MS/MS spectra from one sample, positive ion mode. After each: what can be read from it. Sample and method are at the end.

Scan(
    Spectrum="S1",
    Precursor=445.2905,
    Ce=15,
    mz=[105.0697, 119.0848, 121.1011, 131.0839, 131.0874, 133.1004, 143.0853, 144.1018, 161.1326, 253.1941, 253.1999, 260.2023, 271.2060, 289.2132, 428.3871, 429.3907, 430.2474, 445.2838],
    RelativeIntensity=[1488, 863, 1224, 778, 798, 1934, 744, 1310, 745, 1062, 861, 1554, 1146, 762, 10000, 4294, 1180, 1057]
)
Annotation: Low-mass fragments fit 161.1326 C12H17+, 143.0853 C11H11+, 121.1011 C9H13+, 105.0697 C8H9+. Elutes at 12.1 min.

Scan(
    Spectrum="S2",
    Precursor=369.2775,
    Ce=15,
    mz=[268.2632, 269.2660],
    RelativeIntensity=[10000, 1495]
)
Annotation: Ion formula probably C25H37O2+. This scan alone may not settle the call. Much of the strong signal is not assigned to this ion. Elutes at 12.1 min.

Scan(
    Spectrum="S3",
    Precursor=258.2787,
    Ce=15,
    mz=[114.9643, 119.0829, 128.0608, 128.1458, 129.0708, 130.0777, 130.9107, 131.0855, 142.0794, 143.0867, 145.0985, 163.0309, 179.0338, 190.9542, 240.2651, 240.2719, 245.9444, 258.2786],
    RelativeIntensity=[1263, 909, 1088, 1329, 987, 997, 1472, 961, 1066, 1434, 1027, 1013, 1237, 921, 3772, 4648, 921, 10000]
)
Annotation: Ion formula C16H36NO+; adduct and structure open. This scan alone may not settle the call. Elutes at 12.1 min.

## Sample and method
Instrument: Waters SYNAPT G2-S
